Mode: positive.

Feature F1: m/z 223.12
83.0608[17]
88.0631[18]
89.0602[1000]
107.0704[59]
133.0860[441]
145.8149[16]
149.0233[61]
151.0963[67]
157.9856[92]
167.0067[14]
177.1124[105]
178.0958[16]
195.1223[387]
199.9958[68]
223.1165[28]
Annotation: Small ions: 89.0602 C4H9O2+. Commonly read as 89.0602 (polyethylene glycol unit), though other structures fit. RT = 11.4 min

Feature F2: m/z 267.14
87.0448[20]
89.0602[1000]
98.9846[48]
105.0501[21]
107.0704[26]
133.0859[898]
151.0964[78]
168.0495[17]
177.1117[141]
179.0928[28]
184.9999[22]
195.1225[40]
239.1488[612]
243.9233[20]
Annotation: Small ions: 89.0602 C4H9O2+. Commonly read as 89.0602 (polyethylene glycol unit), though other structures fit. RT = 10.8 min

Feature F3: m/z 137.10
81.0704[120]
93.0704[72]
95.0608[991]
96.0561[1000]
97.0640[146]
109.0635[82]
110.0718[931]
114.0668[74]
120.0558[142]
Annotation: No confident match or formula. RT = 10.7 min

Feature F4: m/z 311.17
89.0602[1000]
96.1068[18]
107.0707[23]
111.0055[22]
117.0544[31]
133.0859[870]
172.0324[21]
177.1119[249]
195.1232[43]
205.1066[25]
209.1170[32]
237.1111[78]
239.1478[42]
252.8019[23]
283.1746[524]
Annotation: Small ions: 89.0602 C4H9O2+. Commonly read as 89.0602 (polyethylene glycol unit), though other structures fit. RT = 10.6 min

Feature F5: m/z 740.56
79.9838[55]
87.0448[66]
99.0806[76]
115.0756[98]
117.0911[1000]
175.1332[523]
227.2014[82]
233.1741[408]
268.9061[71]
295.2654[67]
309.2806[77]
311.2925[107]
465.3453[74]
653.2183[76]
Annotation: Small ions: 117.0911 C6H13O2+, 115.0756 C6H11O2+, 99.0806 C6H11O+, 87.0448 C4H7O2+. RT = 10.7 min

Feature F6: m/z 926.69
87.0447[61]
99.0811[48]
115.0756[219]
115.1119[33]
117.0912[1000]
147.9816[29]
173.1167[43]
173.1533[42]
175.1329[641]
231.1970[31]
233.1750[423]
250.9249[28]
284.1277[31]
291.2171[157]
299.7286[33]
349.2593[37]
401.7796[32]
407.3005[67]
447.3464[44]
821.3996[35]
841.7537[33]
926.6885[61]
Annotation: Small ions: 117.0912 C6H13O2+, 115.0756 C6H11O2+, 87.0447 C4H7O2+. RT = 10.9 min

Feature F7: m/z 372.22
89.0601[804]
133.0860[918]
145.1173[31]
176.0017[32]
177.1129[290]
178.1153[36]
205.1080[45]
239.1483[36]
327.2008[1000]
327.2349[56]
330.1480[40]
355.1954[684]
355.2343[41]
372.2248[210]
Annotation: Small ions: 89.0601 C4H9O2+. Commonly read as 89.0601 (polyethylene glycol unit), though other structures fit. RT = 10.9 min

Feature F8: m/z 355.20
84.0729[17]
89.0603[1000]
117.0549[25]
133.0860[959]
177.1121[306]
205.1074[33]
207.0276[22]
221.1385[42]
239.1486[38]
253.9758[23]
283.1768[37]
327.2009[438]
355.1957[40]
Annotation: Small ions: 89.0603 C4H9O2+. Commonly read as 89.0603 (polyethylene glycol unit), though other structures fit. RT = 10.8 min

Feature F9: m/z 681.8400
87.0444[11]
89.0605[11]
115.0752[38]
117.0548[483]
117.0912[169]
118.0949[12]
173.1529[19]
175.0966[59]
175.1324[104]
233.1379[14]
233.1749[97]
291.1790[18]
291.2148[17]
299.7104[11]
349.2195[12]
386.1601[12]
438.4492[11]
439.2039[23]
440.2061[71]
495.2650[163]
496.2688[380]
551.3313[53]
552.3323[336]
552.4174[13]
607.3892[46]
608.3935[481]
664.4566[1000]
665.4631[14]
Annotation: Small ions: 117.0912 C6H13O2+, 117.0548 C5H9O3+. RT = 11.0 min

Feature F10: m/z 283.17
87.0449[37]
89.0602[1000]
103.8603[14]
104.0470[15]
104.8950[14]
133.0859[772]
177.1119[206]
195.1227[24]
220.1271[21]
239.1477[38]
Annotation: Small ions: 89.0602 C4H9O2+. Commonly read as 89.0602 (polyethylene glycol unit), though other structures fit. RT = 11.3 min

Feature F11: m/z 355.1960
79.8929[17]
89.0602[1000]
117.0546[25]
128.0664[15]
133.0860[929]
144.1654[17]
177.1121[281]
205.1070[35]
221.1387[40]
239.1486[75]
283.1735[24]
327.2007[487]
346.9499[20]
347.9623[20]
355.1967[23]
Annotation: Small ions: 89.0602 C4H9O2+. Commonly read as 89.0602 (polyethylene glycol unit), though other structures fit. RT = 11.4 min

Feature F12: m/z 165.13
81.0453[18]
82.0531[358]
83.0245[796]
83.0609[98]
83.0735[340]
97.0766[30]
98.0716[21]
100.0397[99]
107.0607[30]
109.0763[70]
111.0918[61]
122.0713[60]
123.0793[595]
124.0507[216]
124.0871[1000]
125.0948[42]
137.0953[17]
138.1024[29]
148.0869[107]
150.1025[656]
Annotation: Unknown. RT = 11.3 min

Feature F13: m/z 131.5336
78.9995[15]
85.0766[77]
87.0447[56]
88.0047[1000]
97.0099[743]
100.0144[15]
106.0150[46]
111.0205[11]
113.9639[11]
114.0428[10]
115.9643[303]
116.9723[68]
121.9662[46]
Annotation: Unassigned. RT = 11.5 min

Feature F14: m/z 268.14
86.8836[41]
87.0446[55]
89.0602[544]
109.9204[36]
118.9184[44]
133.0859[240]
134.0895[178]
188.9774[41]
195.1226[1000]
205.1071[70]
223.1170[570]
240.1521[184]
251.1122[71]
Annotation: Small ions: 89.0602 C4H9O2+, 87.0446 C4H7O2+. Commonly read as 89.0602 (polyethylene glycol unit), though other structures fit. RT = 11.1 min

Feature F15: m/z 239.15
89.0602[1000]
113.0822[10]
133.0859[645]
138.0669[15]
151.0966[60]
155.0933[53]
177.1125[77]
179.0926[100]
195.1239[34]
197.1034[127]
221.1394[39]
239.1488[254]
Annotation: Small ions: 151.0966 C6H15O4+, 89.0602 C4H9O2+. Commonly read as 89.0602 (polyethylene glycol unit), though other structures fit. RT = 11.2 min

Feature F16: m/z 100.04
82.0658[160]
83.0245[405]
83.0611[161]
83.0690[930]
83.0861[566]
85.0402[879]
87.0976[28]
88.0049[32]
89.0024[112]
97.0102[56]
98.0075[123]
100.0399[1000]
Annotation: Unassigned. RT = 10.8 min

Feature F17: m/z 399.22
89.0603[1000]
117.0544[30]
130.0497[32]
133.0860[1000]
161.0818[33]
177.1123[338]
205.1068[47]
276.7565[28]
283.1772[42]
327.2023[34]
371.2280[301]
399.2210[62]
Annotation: Small ions: 89.0603 C4H9O2+. Commonly read as 89.0603 (polyethylene glycol unit), though other structures fit. RT = 10.9 min

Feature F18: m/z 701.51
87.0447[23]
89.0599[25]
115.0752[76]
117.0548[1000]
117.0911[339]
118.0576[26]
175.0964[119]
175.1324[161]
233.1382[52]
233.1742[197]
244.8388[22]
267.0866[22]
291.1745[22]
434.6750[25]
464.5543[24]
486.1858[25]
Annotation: Small ions: 117.0911 C6H13O2+, 117.0548 C5H9O3+, 115.0752 C6H11O2+. RT = 11.4 min

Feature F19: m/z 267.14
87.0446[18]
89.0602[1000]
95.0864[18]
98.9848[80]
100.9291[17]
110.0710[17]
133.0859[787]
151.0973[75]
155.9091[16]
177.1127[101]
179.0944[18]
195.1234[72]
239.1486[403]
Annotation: Small ions: 89.0602 C4H9O2+. Commonly read as 89.0602 (polyethylene glycol unit), though other structures fit. RT = 11.4 min

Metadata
Organism: Homo sapiens
Mass spectrometer: Q Exactive
Study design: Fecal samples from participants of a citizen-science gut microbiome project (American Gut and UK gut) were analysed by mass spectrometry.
Method: Q Exactive
Material: feces
Project: AMG SeedGrant
